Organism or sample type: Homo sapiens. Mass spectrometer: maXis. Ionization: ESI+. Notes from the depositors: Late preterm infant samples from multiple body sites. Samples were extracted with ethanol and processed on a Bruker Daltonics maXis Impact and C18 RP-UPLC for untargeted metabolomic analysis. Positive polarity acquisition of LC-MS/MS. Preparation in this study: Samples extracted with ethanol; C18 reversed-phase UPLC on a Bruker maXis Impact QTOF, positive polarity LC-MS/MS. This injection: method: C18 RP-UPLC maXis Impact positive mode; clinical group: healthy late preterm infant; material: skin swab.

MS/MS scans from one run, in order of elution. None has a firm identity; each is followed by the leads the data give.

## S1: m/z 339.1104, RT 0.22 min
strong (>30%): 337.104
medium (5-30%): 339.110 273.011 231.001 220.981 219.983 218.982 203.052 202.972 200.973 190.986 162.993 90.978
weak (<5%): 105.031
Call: Ion formula probably C18H18NaO5+. What was isolated is the M+2 isotope of that ion. Confidence 0.52.

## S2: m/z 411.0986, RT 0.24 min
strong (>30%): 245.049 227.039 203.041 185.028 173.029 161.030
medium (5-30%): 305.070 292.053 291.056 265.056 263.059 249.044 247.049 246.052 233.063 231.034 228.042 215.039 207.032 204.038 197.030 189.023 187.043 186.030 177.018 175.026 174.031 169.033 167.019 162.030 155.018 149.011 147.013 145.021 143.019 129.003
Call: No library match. Tentative formulas, best first: C16H19N4O7S+ (score 0.16, explains 100%). Losses from the precursor: C6H10O5 to 249.044, C6H12O6 to 231.034.

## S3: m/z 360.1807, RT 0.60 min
strong (>30%): 163.075 [C10H11O2+] 105.033 [C7H5O+]
medium (5-30%): 164.078 149.063 149.022 [C8H5O3+] 106.036
Call: Tentatively Di(propylene glycol) dibenzoate, CC(COCC(C)OC(=O)c1ccccc1)OC(=O)c1ccccc1 (C20H22O5, [M+NH4]+). Likely class: Benzene and substituted derivatives. Confidence 0.63.
Chance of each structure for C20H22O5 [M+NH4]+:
- Di(propylene glycol) dibenzoate, CC(COCC(C)OC(=O)c1ccccc1)OC(=O)c1ccccc1 (0.63)
- 2-(2-benzoyloxypropoxy)propyl benzoate, CC(COC(=O)c1ccccc1)OCC(C)OC(=O)c1ccccc1 (0.14)
- 2-(1-benzoyloxypropan-2-yloxy)propyl benzoate, CC(COC(=O)c1ccccc1)OC(C)COC(=O)c1ccccc1 (0.06)
- 3-(3-benzoyloxypropoxy)propyl benzoate, O=C(OCCCOCCCOC(=O)c1ccccc1)c1ccccc1 (0.04)
- something else (0.13)

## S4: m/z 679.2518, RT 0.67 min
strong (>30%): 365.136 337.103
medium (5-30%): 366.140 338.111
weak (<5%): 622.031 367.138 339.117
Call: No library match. Tentative formulas, best first: C40H39O10+ (score 0.11, explains 94%).

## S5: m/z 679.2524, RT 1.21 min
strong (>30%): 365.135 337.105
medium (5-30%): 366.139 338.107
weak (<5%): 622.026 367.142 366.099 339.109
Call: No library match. Tentative formulas, best first: C40H39O10+ (score 0.15, explains 95%).

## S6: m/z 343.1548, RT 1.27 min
strong (>30%): 163.074 [C10H11O2+] 105.033 [C7H5O+]
medium (5-30%): 229.044 164.074 106.036
Call: Tentatively Di(propylene glycol) dibenzoate, CC(COCC(C)OC(=O)c1ccccc1)OC(=O)c1ccccc1 (C20H22O5, [M+H]+). Likely class: Benzene and substituted derivatives. Confidence 0.61.
Chance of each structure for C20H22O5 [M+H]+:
- Di(propylene glycol) dibenzoate, CC(COCC(C)OC(=O)c1ccccc1)OC(=O)c1ccccc1 (0.61)
- 2-(2-benzoyloxypropoxy)propyl benzoate, CC(COC(=O)c1ccccc1)OCC(C)OC(=O)c1ccccc1 (0.11)
- 3-(3-benzoyloxypropoxy)propyl benzoate, O=C(OCCCOCCCOC(=O)c1ccccc1)c1ccccc1 (0.10)
- 2-(1-benzoyloxypropan-2-yloxy)propyl benzoate, CC(COC(=O)c1ccccc1)OC(C)COC(=O)c1ccccc1 (0.09)
- something else (0.09)

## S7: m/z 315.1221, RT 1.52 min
strong (>30%): 149.059 [C9H9O2+]
medium (5-30%): 216.123 159.064 [C7H11O4+] 150.062 105.034 [C7H5O+ benzoyl]
weak (<5%): 217.126 176.093 160.069 123.116 115.038 106.037 99.036
Call: [M+H]+ of C18H18O5, probably Diethylene glycol dibenzoate, O=C(OCCOCCOC(=O)c1ccccc1)c1ccccc1. This scan alone may not settle the call. Confidence 0.83.
Chance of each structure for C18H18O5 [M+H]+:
- Diethylene glycol dibenzoate, O=C(OCCOCCOC(=O)c1ccccc1)c1ccccc1 (0.83)
- something else (0.17)

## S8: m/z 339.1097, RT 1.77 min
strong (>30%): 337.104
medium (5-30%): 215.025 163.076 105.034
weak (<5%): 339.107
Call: Tentatively Diethylene glycol dibenzoate, O=C(OCCOCCOC(=O)c1ccccc1)c1ccccc1 (C18H18O5, [M+Na]+). What was isolated is the M+2 isotope of that ion. Confidence 0.68.
